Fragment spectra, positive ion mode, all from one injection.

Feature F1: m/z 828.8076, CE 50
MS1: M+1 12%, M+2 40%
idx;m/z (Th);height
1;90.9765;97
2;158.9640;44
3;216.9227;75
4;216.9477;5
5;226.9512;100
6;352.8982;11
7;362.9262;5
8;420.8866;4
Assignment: Probably not a sample metabolite as such: salt cluster ion, C11H11O22ClNa13+. Estimated probability 0.81. Eluted at 8.2 min.

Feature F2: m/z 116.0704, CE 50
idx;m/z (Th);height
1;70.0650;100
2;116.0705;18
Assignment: Ion formula C5H10NO2+; adduct and structure open. This scan alone may not settle the call. Estimated probability 0.98. Eluted at 8.3 min.
Fragment ions: 70.0650 C4H8N+ (loss of CH2O2); 116.0705 C5H10NO2+ precursor
Chance of each structure for C5H9NO2 [M+H]+: Proline, O=C(O)C1CCCN1 (23%); not listed (77%)

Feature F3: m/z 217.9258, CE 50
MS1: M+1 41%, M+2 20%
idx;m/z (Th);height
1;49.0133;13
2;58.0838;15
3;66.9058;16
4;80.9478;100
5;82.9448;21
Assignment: Likely inorganic or metal-containing ion. Estimated probability 0.65. Eluted at 8.3 min.

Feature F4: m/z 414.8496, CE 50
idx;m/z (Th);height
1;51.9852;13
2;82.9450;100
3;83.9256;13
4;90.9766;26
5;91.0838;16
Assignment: Likely inorganic or metal-containing ion. Estimated probability 0.65. Eluted at 8.3 min.

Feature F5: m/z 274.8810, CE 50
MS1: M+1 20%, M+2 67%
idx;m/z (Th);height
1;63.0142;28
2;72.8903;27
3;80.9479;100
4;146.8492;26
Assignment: Likely inorganic or metal-containing ion. Estimated probability 0.65. Eluted at 8.3 min.

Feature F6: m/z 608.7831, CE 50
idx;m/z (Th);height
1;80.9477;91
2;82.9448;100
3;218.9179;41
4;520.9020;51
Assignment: Likely inorganic or metal-containing ion. Estimated probability 0.65. Eluted at 8.3 min.

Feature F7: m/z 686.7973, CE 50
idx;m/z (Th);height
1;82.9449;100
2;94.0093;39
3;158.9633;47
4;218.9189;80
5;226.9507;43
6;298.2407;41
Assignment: Likely inorganic or metal-containing ion. Estimated probability 0.65. Eluted at 8.3 min.

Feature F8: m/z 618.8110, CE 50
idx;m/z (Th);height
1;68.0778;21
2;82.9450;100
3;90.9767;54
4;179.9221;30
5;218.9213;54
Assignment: Likely inorganic or metal-containing ion. Estimated probability 0.65. Eluted at 8.3 min.

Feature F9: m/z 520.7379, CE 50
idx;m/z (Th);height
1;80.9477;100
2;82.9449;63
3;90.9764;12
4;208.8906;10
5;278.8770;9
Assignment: Likely inorganic or metal-containing ion. Estimated probability 0.65. Eluted at 8.4 min.

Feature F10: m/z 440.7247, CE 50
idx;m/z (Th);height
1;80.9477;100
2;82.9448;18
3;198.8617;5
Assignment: Likely inorganic or metal-containing ion. Estimated probability 0.80. Eluted at 8.4 min.

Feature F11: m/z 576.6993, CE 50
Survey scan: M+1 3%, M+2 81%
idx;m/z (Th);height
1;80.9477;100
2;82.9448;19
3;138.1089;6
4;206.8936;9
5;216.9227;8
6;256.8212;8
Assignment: Likely inorganic or metal-containing ion. Estimated probability 0.80. Eluted at 8.4 min.

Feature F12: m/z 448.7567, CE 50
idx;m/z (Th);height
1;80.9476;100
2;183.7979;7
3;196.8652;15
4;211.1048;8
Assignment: Likely inorganic or metal-containing ion. Estimated probability 0.65. Eluted at 8.4 min.

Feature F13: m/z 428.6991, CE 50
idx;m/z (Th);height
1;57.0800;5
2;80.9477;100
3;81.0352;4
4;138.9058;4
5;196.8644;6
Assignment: Likely inorganic or metal-containing ion. Estimated probability 0.65. Eluted at 8.4 min.

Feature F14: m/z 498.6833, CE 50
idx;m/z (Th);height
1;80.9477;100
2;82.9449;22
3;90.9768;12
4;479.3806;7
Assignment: Likely inorganic or metal-containing ion. Estimated probability 0.65. Eluted at 8.4 min.

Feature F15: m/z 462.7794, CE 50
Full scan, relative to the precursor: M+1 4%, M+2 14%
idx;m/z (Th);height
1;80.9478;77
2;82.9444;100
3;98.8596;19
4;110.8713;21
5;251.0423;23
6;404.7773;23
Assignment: Likely inorganic or metal-containing ion. Estimated probability 0.65. Eluted at 8.4 min.

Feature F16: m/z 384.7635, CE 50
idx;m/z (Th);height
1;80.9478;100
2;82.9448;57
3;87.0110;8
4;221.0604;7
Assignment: Likely inorganic or metal-containing ion. Estimated probability 0.65. Eluted at 8.4 min.

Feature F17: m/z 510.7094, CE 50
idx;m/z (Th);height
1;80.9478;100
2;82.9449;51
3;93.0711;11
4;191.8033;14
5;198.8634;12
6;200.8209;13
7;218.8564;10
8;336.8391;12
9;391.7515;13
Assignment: Likely inorganic or metal-containing ion. Estimated probability 0.65. Eluted at 8.4 min.

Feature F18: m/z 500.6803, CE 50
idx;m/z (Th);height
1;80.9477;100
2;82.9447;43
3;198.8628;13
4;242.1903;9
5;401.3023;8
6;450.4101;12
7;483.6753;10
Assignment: Likely inorganic or metal-containing ion. Estimated probability 0.65. Eluted at 8.4 min.

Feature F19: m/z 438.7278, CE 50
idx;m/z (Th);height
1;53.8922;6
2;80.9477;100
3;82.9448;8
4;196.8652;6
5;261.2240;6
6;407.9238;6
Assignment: Likely inorganic or metal-containing ion. Estimated probability 0.65. Eluted at 8.4 min.

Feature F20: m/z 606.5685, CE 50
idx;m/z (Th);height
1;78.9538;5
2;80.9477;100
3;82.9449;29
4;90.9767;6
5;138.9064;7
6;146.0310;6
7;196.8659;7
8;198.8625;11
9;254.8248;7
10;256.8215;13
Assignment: Likely inorganic or metal-containing ion. Estimated probability 0.80. Eluted at 8.4 min.

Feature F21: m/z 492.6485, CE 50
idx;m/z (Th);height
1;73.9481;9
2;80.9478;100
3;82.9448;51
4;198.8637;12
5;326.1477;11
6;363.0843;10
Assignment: Likely inorganic or metal-containing ion. Estimated probability 0.65. Eluted at 8.4 min.

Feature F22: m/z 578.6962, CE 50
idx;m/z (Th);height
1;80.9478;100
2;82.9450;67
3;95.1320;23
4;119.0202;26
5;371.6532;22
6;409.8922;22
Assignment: Likely inorganic or metal-containing ion. Estimated probability 0.65. Eluted at 8.4 min.

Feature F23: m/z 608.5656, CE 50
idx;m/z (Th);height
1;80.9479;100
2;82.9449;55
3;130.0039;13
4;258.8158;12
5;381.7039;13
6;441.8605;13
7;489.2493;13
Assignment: Likely inorganic or metal-containing ion. Estimated probability 0.65. Eluted at 8.4 min.

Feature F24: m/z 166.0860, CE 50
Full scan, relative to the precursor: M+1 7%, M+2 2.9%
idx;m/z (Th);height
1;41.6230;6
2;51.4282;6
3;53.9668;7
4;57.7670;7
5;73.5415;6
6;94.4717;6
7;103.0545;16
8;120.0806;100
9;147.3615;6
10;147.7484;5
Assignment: C9H12NO2+; most likely C9H11NO2 as [M+H]+. No structure assigned. Estimated probability 0.85. Eluted at 8.4 min.
Fragment ions: 103.0545 C8H7+ (loss of CH5NO2); 120.0806 C8H10N+ (loss of CH2O2)
Chance of each structure for C9H11NO2 [M+H]+: Phenylalanine, NC(Cc1ccccc1)C(=O)O (26%); not listed (74%)

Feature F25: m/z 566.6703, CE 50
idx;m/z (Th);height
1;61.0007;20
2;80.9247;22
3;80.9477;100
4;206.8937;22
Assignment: Likely inorganic or metal-containing ion. Estimated probability 0.65. Eluted at 8.4 min.

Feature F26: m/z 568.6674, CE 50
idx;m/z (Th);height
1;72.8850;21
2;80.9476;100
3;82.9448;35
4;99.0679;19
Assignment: Likely inorganic or metal-containing ion. Estimated probability 0.65. Eluted at 8.4 min.

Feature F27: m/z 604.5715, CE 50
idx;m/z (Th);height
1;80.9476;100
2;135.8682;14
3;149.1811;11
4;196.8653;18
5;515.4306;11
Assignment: Likely inorganic or metal-containing ion. Estimated probability 0.65. Eluted at 8.4 min.

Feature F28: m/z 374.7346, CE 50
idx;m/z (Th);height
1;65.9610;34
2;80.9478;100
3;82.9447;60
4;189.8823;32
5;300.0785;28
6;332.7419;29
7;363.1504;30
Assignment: Likely inorganic or metal-containing ion. Estimated probability 0.65. Eluted at 8.5 min.

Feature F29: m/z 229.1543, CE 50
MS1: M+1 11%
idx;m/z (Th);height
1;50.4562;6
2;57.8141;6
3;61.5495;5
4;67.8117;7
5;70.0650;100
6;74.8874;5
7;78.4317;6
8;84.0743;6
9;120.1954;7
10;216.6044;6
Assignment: Ion formula C11H21N2O3+; adduct and structure open. Estimated probability 0.92. Eluted at 8.5 min.
Fragment ions: 70.0650 C4H8N+ (loss of C7H13NO3)

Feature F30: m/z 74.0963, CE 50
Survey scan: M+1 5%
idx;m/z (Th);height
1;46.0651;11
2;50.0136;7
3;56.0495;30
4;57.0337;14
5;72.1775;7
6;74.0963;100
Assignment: Ion formula C4H12N+; adduct and structure open. This scan alone may not settle the call. Eluted at 8.5 min.

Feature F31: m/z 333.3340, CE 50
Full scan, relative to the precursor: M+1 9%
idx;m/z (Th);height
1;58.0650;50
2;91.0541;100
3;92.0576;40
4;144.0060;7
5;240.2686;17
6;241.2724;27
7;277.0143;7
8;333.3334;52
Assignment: [M]+ of C23H42N: Benzyl-dimethyl-tetradecylammonium, CCCCCCCCCCCCCC[N+](C)(C)Cc1ccccc1, or an isomer much like it. The selected precursor is its M+1 isotope peak. Estimated probability 0.90. Eluted at 8.5 min.

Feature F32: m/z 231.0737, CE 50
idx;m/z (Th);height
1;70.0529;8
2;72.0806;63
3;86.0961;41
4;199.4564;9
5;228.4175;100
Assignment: Ion formula C10H12N2NaO3+; adduct and structure open. Another ion of the same compound would help confirm this. The spectrum may be mixed. Eluted at 8.5 min.

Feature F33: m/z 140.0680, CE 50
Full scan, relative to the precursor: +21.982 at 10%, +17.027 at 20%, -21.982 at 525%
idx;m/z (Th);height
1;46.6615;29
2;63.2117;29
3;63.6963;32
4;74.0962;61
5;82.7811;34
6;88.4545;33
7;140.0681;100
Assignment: Ion formula probably C5H11NNaO2+. Another ion of the same compound would help confirm this. Some main peaks are unassigned, so the spectrum may be mixed. Eluted at 8.5 min.

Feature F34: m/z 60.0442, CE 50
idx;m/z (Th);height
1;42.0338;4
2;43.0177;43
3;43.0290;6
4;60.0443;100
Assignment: Ion formula C2H6NO+; adduct and structure open. Estimated probability 1.00. Eluted at 8.5 min.
Fragment ions: 42.0338 C2H4N+ (loss of H2O); 43.0177 C2H3O+ (loss of NH3); 60.0443 C2H6NO+ precursor

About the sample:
MS platform: Thermo Orbitrap Exploris 240
Run type: blank
Sample metadata: material: Bacterial cells
Study: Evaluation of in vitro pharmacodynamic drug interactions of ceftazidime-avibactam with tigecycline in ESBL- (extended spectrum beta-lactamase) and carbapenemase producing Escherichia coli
